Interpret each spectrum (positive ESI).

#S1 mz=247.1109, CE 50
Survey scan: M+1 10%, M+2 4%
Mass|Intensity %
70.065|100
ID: [M+H]+ of C10H18N2O3S; a weak lead is Methionylproline, CSCCC(N)C(=O)N1CCCC1C(=O)O or something close to it. Likely class: Carboxylic acids and derivatives. This scan alone may not settle the call. Confidence 0.68. RT 5.9 min.
Peak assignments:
70.065 = C4H8N+ (loss of C6H11NO3S)
Structure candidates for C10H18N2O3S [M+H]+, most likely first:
Methionylproline, CSCCC(N)C(=O)N1CCCC1C(=O)O 0.68
Prolyl-Methionine, CSCCC(NC(=O)C1CCCN1)C(=O)O 0.04
something else 0.28

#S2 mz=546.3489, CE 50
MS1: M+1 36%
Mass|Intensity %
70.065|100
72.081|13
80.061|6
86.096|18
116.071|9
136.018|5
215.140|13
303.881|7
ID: Small ions: 116.071 C5H10NO2+, 86.096 C5H12N+, 72.081 C4H10N+, 70.065 C4H8N+. Often a marker: 86.096 (leucine or isoleucine immonium), 70.065 (proline immonium); isomers are possible. No confident formula. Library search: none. RT 5.9 min.

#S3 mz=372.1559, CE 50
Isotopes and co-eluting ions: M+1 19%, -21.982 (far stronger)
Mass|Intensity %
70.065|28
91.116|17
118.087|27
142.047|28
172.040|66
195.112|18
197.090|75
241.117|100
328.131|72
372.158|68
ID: [M+Na]+ of C14H27N3O5S; a weak lead is Thr-Val-Met, CSCCC(NC(=O)C(NC(=O)C(N)C(C)O)C(C)C)C(=O)O or something close to it. Confidence 0.57. RT 5.9 min.
Peak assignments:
372.158 = C14H27N3NaO5S+ precursor
328.131 = C12H23N3NaO4S+ (loss of C2H4O)
241.117 = C9H18N2NaO4+ (loss of C5H9NOS)
197.090 = C7H14N2NaO3+ (loss of C7H13NO2S)
195.112 = C10H15N2O2+ (loss of C4H12NNaO3S)
172.040 = C5H11NNaO2S+
142.047 = C4H9NNaO3+
118.087 = C5H12NO2+
70.065 = C4H8N+
Structure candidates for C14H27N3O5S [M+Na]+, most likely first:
Thr-Val-Met, CSCCC(NC(=O)C(NC(=O)C(N)C(C)O)C(C)C)C(=O)O 0.57
something else 0.43

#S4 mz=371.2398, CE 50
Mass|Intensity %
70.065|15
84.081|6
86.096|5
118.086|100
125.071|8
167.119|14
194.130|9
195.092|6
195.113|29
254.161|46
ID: Small ions: 125.071 C6H9N2O+, 118.086 C5H12NO2+, 86.096 C5H12N+, 84.081 C5H10N+, 70.065 C4H8N+. Often a marker: 70.065 (proline immonium); isomers are possible. Tentative formulas, best first: C16H31N6O4+ (score 0.22, explains 74%). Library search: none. RT 5.9 min.

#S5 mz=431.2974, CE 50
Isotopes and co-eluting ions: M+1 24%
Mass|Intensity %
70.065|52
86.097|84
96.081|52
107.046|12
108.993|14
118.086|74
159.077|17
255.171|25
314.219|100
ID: Small ions: 118.086 C5H12NO2+, 96.081 C6H10N+, 86.097 C5H12N+, 70.065 C4H8N+. Often a marker: 86.097 (leucine or isoleucine immonium), 70.065 (proline immonium); isomers are possible. No confident formula. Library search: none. RT 5.9 min.

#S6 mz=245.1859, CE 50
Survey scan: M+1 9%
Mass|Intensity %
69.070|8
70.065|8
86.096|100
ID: [M+H]+ of C12H24N2O3; a weak lead is H-Leu-Ile-OH, CCC(C)C(NC(=O)C(N)CC(C)C)C(=O)O or something close to it. Likely class: Carboxylic acids and derivatives. Confidence 0.58. RT 5.9 min.
Peak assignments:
86.096 = C5H12N+ (loss of C7H13NO3)
70.065 = C4H8N+ (loss of C8H17NO3)
69.070 = C5H9+ (loss of C7H16N2O3)

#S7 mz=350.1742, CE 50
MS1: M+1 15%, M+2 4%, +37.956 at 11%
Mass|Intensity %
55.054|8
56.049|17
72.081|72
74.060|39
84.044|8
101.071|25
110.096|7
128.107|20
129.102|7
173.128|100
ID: [M+H]+ of C14H27N3O5S; a weak lead is Thr-Val-Met, CSCCC(NC(=O)C(NC(=O)C(N)C(C)O)C(C)C)C(=O)O or something close to it. Likely class: Carboxylic acids and derivatives. Confidence 0.68. RT 5.9 min.
Peak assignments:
173.128 = C8H17N2O2+ (loss of C6H11NO3S)
129.102 = C6H13N2O+
128.107 = C7H14NO+
110.096 = C7H12N+
101.071 = C4H9N2O+
84.044 = C4H6NO+
74.060 = C3H8NO+
72.081 = C4H10N+
56.049 = C3H6N+
55.054 = C4H7+
Structure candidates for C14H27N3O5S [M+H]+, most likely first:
Thr-Val-Met, CSCCC(NC(=O)C(NC(=O)C(N)C(C)O)C(C)C)C(=O)O 0.68
Val-Thr-Met, CSCCC(NC(=O)C(NC(=O)C(N)C(C)C)C(C)O)C(=O)O 0.05
something else 0.27

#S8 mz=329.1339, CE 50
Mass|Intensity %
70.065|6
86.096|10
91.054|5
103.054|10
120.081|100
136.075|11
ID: Ion formula probably C12H23N3NaO4S+. What was isolated is the M+1 isotope of that ion. Confidence 0.53. The spectrum may be mixed. RT 5.9 min.

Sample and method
Species: Escherichia coli
Instrument: Thermo Orbitrap Exploris 240
Strain: clinical isolate
Time: 2 h
Dose: 4x MIC
Material: culture supernatant
Dataset: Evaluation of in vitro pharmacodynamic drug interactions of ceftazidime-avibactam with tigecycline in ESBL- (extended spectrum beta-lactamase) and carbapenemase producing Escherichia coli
